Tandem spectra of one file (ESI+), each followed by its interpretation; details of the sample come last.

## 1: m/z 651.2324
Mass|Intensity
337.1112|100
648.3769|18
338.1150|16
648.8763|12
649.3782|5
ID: Tentative formulas, best first: C31H39O15+, score 0.13. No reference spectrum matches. Retention time: 249 s.

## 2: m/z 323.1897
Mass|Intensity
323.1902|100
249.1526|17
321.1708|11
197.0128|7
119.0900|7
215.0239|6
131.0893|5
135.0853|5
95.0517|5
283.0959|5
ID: Tentative composition C18H27O5+. A better scan would help confirm this. Retention time: 249 s.

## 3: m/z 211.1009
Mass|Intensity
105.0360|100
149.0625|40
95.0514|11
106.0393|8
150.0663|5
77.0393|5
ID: Small ions: 95.0514 C6H7O+. Tentative formulas, best first: C8H19O4S+, score 0.17. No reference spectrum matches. Retention time: 250 s.

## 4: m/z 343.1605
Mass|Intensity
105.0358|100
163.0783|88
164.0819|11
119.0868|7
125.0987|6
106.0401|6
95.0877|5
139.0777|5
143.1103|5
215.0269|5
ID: Tentative composition C18H20FN4O2+. A better scan would help confirm this. Retention time: 250 s.
Peaks: 95.0877 C7H11+; 139.0777 C8H11O2+

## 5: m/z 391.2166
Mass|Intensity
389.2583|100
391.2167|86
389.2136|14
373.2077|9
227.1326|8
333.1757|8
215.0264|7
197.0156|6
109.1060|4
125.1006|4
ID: Tentative composition C22H31O6+. A better scan would help confirm this. Some main peaks are unassigned, so the spectrum may be mixed. Retention time: 251 s.

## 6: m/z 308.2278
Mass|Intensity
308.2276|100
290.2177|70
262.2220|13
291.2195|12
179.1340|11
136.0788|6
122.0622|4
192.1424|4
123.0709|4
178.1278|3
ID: Precursor loses H2O to 290.2177, CH2O2 to 262.2220. No confident formula. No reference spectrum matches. Retention time: 255 s.

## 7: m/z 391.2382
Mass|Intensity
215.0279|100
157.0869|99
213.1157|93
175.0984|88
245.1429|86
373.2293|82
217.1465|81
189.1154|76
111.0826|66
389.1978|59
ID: Precursor loses H2O to 373.2293. Small ions: 111.0826 C7H11O+. Tentative formulas, best first: C17H35N4O4S+, score 0.14. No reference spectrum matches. Retention time: 266 s.

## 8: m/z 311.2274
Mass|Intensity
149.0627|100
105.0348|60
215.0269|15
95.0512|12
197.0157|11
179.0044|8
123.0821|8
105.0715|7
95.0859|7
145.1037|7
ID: Small ions: 95.0512 C6H7O+. No confident formula. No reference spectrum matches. Retention time: 267 s.

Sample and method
Species: Homo sapiens
Mass spectrometer: maXis
Preparation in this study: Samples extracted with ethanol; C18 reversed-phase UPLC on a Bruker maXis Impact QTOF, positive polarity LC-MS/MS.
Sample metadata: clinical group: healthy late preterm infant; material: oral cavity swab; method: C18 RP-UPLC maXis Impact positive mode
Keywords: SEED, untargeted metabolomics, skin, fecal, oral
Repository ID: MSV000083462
